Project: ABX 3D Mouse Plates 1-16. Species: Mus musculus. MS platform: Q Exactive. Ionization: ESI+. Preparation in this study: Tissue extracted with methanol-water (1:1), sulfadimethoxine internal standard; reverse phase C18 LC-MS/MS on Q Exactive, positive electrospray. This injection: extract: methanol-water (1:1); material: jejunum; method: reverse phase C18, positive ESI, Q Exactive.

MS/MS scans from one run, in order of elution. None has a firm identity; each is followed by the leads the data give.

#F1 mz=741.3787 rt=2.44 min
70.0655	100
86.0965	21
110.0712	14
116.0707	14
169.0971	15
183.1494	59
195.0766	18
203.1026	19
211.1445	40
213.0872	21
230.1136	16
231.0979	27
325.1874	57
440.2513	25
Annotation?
Ion C32H53N8O12+, likely [M+H]+ of C32H52N8O12; structure open. Estimated probability 0.71.
Ranked candidates for C32H52N8O12 [M+H]+: 0.12 CC(C)CC(NC(=O)C1CCCN1C(=O)C(C)NC(=O)C(CCC(=O)O)NC(=O)C(N)C(C)O)C(=O)NC(CC(N)=O)C(=O)N1CCCC1C(=O)O (in silico); 0.88 none of these

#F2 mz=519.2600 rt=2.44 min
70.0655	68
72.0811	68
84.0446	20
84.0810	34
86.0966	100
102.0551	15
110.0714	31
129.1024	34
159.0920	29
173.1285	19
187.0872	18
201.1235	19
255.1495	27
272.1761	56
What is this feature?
Candidate ion formulas, none certain: C29H35N4O5+ (100% of fragment height). Fragments with one fitting formula: 86.0966 C5H12N+, 72.0811 C4H10N+, 70.0655 C4H8N+. Often a marker: 86.0966 (leucine or isoleucine immonium), 70.0655 (proline immonium); isomers are possible.

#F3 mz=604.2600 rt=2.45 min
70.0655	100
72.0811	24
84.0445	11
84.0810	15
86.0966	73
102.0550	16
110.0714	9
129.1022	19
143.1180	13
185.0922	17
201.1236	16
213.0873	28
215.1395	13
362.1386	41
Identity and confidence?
Fragments with one fitting formula: 86.0966 C5H12N+, 72.0811 C4H10N+, 70.0655 C4H8N+. Often a marker: 86.0966 (leucine or isoleucine immonium), 70.0655 (proline immonium); isomers are possible.

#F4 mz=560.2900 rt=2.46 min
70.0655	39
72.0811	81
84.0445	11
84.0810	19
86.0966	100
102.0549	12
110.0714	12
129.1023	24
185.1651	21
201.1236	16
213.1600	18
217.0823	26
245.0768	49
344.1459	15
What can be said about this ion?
Ion C24H42N5O10+, likely [M+H]+ of C24H41N5O10; structure open. A better scan would help confirm this. Estimated probability 0.78.

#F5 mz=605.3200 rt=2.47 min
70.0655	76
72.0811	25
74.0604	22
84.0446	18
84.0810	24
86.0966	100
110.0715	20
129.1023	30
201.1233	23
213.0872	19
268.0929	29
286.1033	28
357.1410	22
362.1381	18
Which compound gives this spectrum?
Fragments with one fitting formula: 86.0966 C5H12N+, 72.0811 C4H10N+, 70.0655 C4H8N+. Often a marker: 86.0966 (leucine or isoleucine immonium), 70.0655 (proline immonium); isomers are possible.

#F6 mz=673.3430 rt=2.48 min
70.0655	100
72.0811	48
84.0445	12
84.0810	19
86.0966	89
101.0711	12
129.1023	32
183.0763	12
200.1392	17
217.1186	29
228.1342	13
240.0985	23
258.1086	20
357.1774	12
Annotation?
Fragments with one fitting formula: 86.0966 C5H12N+, 72.0811 C4H10N+, 70.0655 C4H8N+. Often a marker: 86.0966 (leucine or isoleucine immonium), 70.0655 (proline immonium); isomers are possible.

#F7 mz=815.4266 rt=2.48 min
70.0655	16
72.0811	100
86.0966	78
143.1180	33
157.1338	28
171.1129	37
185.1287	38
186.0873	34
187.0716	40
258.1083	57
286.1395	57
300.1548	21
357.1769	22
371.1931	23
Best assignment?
Fragments with one fitting formula: 171.1129 C8H15N2O2+, 86.0966 C5H12N+, 72.0811 C4H10N+. Often a marker: 86.0966 (leucine or isoleucine immonium); isomers are possible.

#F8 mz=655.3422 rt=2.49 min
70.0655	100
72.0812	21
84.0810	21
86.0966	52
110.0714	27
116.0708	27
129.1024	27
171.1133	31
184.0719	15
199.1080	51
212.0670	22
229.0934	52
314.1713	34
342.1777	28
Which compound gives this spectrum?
Tentative composition C28H47N8O10+. Class: Polypeptides. Estimated probability 0.75.
